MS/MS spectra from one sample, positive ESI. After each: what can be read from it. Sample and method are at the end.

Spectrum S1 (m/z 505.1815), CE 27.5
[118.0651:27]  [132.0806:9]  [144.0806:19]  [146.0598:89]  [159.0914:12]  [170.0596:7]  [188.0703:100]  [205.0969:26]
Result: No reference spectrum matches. Formula candidates: C24H29N2O10+ (90% of fragment height). Under C24H29N2O10+: fragment formulas: 205.0969 C11H13N2O2+, 188.0703 C11H10NO2+, 170.0596 C11H8NO+, 159.0914 C10H11N2+, 146.0598 C9H8NO+, 144.0806 C10H10N+, 132.0806 C9H10N+, 118.0651 C8H8N+.

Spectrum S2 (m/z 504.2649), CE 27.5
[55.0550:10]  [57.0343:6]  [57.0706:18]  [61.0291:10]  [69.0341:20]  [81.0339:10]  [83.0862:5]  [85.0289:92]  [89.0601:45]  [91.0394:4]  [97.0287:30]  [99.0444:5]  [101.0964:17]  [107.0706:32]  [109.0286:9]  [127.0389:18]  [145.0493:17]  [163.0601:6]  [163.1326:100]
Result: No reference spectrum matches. Formula candidates: C20H42NO13+ (85% of fragment height). The first would be C20H38O13 as [M+NH4]+. Under C20H42NO13+: main product ions: 163.1326 C8H19O3+, 163.0601 C6H11O5+, 145.0493 C6H9O4+, 127.0389 C6H7O3+, 109.0286 C6H5O2+, 107.0706 C4H11O3+, 101.0964 C6H13O+, 99.0444 C5H7O2+, 97.0287 C5H5O2+, 91.0394 C3H7O3+, 89.0601 C4H9O2+, 85.0289 C4H5O2+, 83.0862 C6H11+, 81.0339 C5H5O+, 69.0341 C4H5O+, 61.0291 C2H5O2+, 57.0706 C4H9+, 57.0343 C3H5O+, 55.0550 C4H7+.

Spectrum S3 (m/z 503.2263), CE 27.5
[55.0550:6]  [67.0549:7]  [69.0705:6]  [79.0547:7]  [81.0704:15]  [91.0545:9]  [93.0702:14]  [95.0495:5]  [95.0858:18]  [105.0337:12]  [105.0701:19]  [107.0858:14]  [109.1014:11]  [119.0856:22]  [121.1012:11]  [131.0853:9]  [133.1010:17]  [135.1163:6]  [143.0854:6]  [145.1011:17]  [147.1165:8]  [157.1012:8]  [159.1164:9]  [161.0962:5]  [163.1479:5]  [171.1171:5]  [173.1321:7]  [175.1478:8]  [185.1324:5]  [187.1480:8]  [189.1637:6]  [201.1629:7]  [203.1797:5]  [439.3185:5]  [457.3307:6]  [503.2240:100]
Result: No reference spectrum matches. Formula candidates: C27H35O9+ (96% of fragment height). Small ions: 173.1321 C13H17+, 171.1171 C13H15+, 163.1479 C12H19+, 159.1164 C12H15+, 157.1012 C12H13+, 147.1165 C11H15+, 145.1011 C11H13+, 143.0854 C11H11+, 133.1010 C10H13+, 131.0853 C10H11+, 121.1012 C9H13+, 119.0856 C9H11+, 109.1014 C8H13+, 107.0858 C8H11+, 105.0701 C8H9+, 95.0858 C7H11+, 95.0495 C6H7O+, 93.0702 C7H9+, 91.0545 C7H7+, 81.0704 C6H9+, 79.0547 C6H7+, 69.0705 C5H9+, 67.0549 C5H7+.

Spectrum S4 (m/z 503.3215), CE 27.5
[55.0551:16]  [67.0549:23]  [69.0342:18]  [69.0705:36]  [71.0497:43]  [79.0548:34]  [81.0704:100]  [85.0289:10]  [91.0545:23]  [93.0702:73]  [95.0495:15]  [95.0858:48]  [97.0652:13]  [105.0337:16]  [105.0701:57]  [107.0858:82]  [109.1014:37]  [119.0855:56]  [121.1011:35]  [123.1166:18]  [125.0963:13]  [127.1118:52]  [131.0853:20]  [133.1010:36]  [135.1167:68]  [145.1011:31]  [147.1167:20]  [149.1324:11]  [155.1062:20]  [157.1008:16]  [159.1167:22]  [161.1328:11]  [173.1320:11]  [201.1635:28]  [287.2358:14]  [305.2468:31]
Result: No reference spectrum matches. Formula candidates: C26H47O9+ (100% of fragment height). The first would be C26H46O9 as [M+H]+. Under C26H47O9+: fragments: 305.2468 C20H33O2+, 201.1635 C15H21+, 173.1320 C13H17+, 161.1328 C12H17+, 159.1167 C12H15+, 157.1008 C12H13+, 155.1062 C9H15O2+, 149.1324 C11H17+, 147.1167 C11H15+, 145.1011 C11H13+, 135.1167 C10H15+, 133.1010 C10H13+, 131.0853 C10H11+, 127.1118 C8H15O+, 125.0963 C8H13O+, 123.1166 C9H15+, 121.1011 C9H13+, 119.0855 C9H11+, 109.1014 C8H13+, 107.0858 C8H11+, 105.0701 C8H9+, 105.0337 C7H5O+, 97.0652 C6H9O+, 95.0858 C7H11+, 95.0495 C6H7O+, 93.0702 C7H9+, 91.0545 C7H7+, 85.0289 C4H5O2+, 81.0704 C6H9+, 79.0548 C6H7+, 71.0497 C4H7O+, 69.0705 C5H9+, 69.0342 C4H5O+, 67.0549 C5H7+, 55.0551 C4H7+.

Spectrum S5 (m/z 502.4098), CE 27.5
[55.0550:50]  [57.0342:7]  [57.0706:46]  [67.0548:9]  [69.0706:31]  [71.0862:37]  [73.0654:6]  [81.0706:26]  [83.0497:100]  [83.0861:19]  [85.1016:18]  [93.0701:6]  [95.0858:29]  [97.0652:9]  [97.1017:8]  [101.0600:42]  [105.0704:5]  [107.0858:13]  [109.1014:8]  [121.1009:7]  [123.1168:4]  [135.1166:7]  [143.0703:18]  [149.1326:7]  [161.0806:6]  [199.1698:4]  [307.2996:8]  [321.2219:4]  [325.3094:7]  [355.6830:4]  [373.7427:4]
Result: Best ion formula, uncertain: C28H56NO6+. Confidence 0.81.
Peak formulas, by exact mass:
- 55.0550 = C4H7+
- 57.0342 = C3H5O+
- 57.0706 = C4H9+
- 67.0548 = C5H7+
- 69.0706 = C5H9+
- 71.0862 = C5H11+
- 73.0654 = C4H9O+
- 81.0706 = C6H9+
- 83.0497 = C5H7O+
- 83.0861 = C6H11+
- 85.1016 = C6H13+
- 93.0701 = C7H9+
- 95.0858 = C7H11+
- 97.0652 = C6H9O+
- 97.1017 = C7H13+
- 101.0600 = C5H9O2+
- 105.0704 = C8H9+
- 107.0858 = C8H11+
- 109.1014 = C8H13+
- 121.1009 = C9H13+
- 123.1168 = C9H15+
- 135.1166 = C10H15+
- 143.0703 = C7H11O3+
- 149.1326 = C11H17+
- 161.0806 = C7H13O4+
- 199.1698 = C12H23O2+
- 307.2996 = C21H39O+ (loss of C7H17NO5)
- 325.3094 = C21H41O2+ (loss of C7H15NO4)

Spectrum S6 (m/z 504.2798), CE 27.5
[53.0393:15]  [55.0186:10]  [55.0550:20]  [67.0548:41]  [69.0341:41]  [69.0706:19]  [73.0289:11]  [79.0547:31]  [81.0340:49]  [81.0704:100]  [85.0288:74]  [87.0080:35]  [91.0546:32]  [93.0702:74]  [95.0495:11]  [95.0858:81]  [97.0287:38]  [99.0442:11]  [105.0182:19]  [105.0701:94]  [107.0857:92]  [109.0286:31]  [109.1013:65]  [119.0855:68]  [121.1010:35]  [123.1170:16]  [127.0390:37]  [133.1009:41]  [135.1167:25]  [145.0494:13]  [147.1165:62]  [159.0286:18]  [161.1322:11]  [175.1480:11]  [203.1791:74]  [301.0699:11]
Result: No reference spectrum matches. Formula candidates: C24H42NO10+ (100% of fragment height). The first would be C24H38O10 as [M+NH4]+. Under C24H42NO10+: peaks explained: 203.1791 C15H23+, 175.1480 C13H19+, 161.1322 C12H17+, 159.0286 C6H7O5+, 147.1165 C11H15+, 145.0494 C6H9O4+, 135.1167 C10H15+, 133.1009 C10H13+, 127.0390 C6H7O3+, 123.1170 C9H15+, 121.1010 C9H13+, 119.0855 C9H11+, 109.1013 C8H13+, 109.0286 C6H5O2+, 107.0857 C8H11+, 105.0701 C8H9+, 105.0182 C3H5O4+, 99.0442 C5H7O2+, 97.0287 C5H5O2+, 95.0858 C7H11+, 95.0495 C6H7O+, 93.0702 C7H9+, 91.0546 C7H7+, 87.0080 C3H3O3+, 85.0288 C4H5O2+, 81.0704 C6H9+, 81.0340 C5H5O+, 79.0547 C6H7+, 73.0289 C3H5O2+, 69.0706 C5H9+, 69.0341 C4H5O+, 67.0548 C5H7+, 55.0550 C4H7+, 55.0186 C3H3O+, 53.0393 C4H5+.

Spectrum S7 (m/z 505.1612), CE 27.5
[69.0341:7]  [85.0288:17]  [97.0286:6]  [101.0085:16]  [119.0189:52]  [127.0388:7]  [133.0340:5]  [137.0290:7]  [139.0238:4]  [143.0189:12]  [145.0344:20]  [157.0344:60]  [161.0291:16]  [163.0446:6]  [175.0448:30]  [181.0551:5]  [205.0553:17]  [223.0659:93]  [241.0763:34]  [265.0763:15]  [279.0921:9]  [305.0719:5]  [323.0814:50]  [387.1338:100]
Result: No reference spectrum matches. No confident formula. Small ions: 127.0388 C6H7O3+, 97.0286 C5H5O2+, 85.0288 C4H5O2+, 69.0341 C4H5O+.

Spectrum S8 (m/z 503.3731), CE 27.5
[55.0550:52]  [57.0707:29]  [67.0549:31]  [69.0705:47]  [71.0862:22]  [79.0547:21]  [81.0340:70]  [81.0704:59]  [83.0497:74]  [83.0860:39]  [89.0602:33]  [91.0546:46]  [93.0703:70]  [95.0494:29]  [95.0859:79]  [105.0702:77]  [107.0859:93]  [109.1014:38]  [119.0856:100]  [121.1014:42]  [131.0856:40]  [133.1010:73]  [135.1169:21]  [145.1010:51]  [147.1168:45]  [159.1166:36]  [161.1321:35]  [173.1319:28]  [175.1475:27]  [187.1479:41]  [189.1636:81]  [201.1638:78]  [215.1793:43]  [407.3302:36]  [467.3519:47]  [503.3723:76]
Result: Likely formula C31H50O5 ([M+H]+, ion C31H51O5+). Confidence 0.73.
Peak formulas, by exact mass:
- 55.0550 = C4H7+
- 57.0707 = C4H9+
- 67.0549 = C5H7+
- 69.0705 = C5H9+
- 71.0862 = C5H11+
- 79.0547 = C6H7+
- 81.0340 = C5H5O+
- 81.0704 = C6H9+
- 83.0497 = C5H7O+
- 83.0860 = C6H11+
- 91.0546 = C7H7+
- 93.0703 = C7H9+
- 95.0494 = C6H7O+
- 95.0859 = C7H11+
- 105.0702 = C8H9+
- 107.0859 = C8H11+
- 109.1014 = C8H13+
- 119.0856 = C9H11+
- 121.1014 = C9H13+
- 131.0856 = C10H11+
- 133.1010 = C10H13+
- 135.1169 = C10H15+
- 145.1010 = C11H13+
- 147.1168 = C11H15+
- 159.1166 = C12H15+
- 161.1321 = C12H17+
- 173.1319 = C13H17+
- 175.1475 = C13H19+
- 187.1479 = C14H19+
- 189.1636 = C14H21+
- 201.1638 = C15H21+
- 215.1793 = C16H23+
- 407.3302 = C29H43O+ (loss of C2H8O4)
- 467.3519 = C31H47O3+ (loss of 2 H2O)
- 503.3723 = C31H51O5+ (precursor)

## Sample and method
Organism listed for the study: Prunus persica
Acquired on: Q Exactive
Dataset: Reference metabolome of Prunus persica, several tissues, redundant spectra removed
